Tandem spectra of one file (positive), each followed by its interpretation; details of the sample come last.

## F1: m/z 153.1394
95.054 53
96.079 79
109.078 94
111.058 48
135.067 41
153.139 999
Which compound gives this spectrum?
Tentative composition C9H17N2+. RT 795 s.

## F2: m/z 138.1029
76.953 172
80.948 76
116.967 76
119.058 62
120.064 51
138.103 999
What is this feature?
Tentative composition C7H12N3+. RT 799 s.

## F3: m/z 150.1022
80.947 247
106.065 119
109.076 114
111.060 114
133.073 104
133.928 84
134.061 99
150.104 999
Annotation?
Tentative composition C8H12N3+. RT 799 s.

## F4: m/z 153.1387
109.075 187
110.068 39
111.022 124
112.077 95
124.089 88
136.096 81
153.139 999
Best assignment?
Tentative composition C9H17N2+. RT 799 s.

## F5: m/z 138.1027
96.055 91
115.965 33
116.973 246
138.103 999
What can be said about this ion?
Ion formula C7H12N3+; adduct and structure open. RT 800 s.

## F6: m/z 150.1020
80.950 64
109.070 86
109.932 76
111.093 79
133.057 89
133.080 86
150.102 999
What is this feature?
Tentative composition C8H12N3+. A better scan would help confirm this. RT 803 s.

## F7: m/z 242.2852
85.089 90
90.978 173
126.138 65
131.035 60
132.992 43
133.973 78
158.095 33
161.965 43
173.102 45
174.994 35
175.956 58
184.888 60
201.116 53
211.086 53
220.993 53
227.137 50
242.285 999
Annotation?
Tentative composition C16H36N+. A better scan would help confirm this. RT 804 s.

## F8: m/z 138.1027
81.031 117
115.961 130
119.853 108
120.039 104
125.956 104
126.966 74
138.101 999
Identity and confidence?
Tentative composition C7H12N3+. RT 804 s.

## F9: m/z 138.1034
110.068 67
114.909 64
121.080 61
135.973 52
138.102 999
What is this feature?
Ion formula C7H12N3+; adduct and structure open. A better scan would help confirm this. RT 806 s.

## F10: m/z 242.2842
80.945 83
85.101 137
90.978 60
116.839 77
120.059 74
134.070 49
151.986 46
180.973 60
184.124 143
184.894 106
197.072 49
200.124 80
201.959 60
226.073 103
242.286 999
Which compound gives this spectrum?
Tentative composition C16H36N+. RT 807 s.

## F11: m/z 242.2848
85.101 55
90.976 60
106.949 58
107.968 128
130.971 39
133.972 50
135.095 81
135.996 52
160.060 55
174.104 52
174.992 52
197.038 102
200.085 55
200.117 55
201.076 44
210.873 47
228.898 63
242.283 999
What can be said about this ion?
Tentative composition C16H36N+. A better scan would help confirm this. RT 807 s.

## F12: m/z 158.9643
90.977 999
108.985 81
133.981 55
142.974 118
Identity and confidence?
Likely salt cluster ion: C2H2O4Na3+. A better scan would help confirm this. (p = 0.95). RT 809 s.

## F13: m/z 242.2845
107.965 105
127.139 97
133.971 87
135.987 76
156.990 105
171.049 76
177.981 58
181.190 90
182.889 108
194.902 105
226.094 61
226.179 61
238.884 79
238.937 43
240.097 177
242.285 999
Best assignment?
Tentative composition C16H36N+. RT 809 s.

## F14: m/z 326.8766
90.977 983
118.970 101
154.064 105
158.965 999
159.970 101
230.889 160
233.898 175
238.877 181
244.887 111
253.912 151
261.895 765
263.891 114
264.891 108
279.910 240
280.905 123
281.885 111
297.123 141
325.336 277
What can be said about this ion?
Likely inorganic or metal-containing ion. A better scan would help confirm this. (p = 0.77). RT 811 s.

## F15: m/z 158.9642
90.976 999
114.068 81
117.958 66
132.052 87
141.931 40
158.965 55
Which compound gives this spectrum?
Likely salt cluster ion: C2H2O4Na3+. A better scan would help confirm this. (p = 0.95). RT 812 s.

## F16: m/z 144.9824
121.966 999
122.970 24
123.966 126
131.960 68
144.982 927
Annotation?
Likely inorganic or metal-containing ion. (p = 0.80). RT 813 s.

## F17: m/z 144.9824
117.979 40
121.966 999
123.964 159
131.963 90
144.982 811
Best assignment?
Likely inorganic or metal-containing ion. (p = 0.80). RT 814 s.

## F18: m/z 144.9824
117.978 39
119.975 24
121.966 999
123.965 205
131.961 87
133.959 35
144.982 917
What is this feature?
Likely inorganic or metal-containing ion. (p = 0.80). RT 815 s.

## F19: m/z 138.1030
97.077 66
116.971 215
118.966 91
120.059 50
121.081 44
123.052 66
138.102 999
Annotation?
Tentative composition C7H12N3+. A better scan would help confirm this. RT 816 s.

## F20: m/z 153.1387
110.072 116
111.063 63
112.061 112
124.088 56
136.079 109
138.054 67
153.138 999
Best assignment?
Ion formula C9H17N2+; adduct and structure open. A better scan would help confirm this. RT 819 s.

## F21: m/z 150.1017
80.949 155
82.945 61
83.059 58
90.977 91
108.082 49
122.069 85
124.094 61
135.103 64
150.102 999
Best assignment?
Tentative composition C8H12N3+. A better scan would help confirm this. RT 821 s.

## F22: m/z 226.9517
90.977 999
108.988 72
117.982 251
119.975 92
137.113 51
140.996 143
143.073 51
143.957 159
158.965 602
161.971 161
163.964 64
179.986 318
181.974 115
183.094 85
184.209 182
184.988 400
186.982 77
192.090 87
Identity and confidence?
Likely inorganic or metal-containing ion. A better scan would help confirm this. (p = 0.78). RT 821 s.

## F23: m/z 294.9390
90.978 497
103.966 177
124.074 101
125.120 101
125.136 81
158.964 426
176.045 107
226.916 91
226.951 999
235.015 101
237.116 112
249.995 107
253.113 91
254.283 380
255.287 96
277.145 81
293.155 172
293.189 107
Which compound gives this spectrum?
Likely salt cluster ion: C4H4O8Na5+. A better scan would help confirm this. (p = 0.94). RT 824 s.

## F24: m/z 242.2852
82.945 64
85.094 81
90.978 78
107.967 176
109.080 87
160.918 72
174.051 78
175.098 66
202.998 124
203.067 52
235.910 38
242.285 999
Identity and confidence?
Tentative composition C16H36N+. A better scan would help confirm this. RT 825 s.

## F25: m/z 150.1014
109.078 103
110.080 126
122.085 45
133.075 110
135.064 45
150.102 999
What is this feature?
Tentative composition C8H12N3+. A better scan would help confirm this. RT 829 s.

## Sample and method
Organism: Citrus sinensis
Instrument: maXis 4G
Preparation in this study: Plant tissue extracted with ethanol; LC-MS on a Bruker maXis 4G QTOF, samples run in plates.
Sample: genotype: rootstock: Swingle; hlb disease rating: 3.5; material: Budwood; strain: Hamlin; health: Sick
Data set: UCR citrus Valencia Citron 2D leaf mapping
